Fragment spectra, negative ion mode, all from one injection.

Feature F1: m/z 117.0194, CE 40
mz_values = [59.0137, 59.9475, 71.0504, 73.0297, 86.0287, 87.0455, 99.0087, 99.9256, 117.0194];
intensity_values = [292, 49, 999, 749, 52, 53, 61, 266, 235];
The ion is C4H5O4-. The spectrum may be mixed. RT 6.0 min.

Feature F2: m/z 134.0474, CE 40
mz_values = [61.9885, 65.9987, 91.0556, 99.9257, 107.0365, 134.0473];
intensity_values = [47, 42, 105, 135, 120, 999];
The ion is C5H4N5-. RT 5.5 min.

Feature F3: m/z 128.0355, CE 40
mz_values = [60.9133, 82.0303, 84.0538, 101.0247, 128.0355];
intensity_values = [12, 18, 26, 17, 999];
The ion is C5H6NO3-. RT 6.1 min.

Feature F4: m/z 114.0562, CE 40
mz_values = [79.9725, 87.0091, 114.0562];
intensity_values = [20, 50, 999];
Tentative composition C5H8NO2-. This scan alone may not settle the call. RT 5.7 min.

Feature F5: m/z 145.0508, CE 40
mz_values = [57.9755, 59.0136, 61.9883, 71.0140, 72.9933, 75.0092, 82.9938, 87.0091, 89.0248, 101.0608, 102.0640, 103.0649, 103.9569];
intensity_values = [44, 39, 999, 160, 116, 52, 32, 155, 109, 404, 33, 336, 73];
The ion is C6H9O4-. Much of the strong signal is not assigned to this ion. RT 5.7 min.

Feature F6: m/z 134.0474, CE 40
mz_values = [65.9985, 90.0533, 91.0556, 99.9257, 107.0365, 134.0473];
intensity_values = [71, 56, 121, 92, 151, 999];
The ion is C5H4N5-. RT 5.7 min.

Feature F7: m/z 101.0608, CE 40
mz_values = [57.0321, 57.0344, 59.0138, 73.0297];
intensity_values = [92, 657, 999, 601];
C5H9O2-; most likely C5H10O2 as [M-H]-. No structure assigned. RT 6.0 min.
Annotated peaks: m/z 73.0297 C3H5O2- | m/z 59.0138 C2H3O2- | m/z 57.0344 C3H5O-
Chance of each structure for C5H10O2 [M-H]-: 2-methylcyclobutane-1,1-diol, CC1CCC1(O)O, p=10% | Butyl formate, CCCCOC=O, p=4% | not listed, p=86%

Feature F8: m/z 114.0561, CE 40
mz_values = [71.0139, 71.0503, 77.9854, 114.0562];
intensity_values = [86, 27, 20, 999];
C5H8NO2-; most likely C5H9NO2 as [M-H]-. No structure assigned. RT 5.5 min.
Annotated peaks: m/z 114.0562 C5H8NO2- (precursor) | m/z 71.0503 C4H7O- | m/z 71.0139 C3H3O2-

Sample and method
Organism or sample type: Mus musculus
Acquired on: Thermo Q Exactive Plus Orbitrap
Preparation in this study: BMDMs extracted with cold 80:20 methanol/water; HILIC XBridge Amide column, pH 9 ammonium acetate/hydroxide and acetonitrile gradient; Q Exactive, positive/negative polarity switching, data-dependent MS2.
Genotype: ApoE knockout
Material: bone marrow-derived macrophages
Treatment: untreated
This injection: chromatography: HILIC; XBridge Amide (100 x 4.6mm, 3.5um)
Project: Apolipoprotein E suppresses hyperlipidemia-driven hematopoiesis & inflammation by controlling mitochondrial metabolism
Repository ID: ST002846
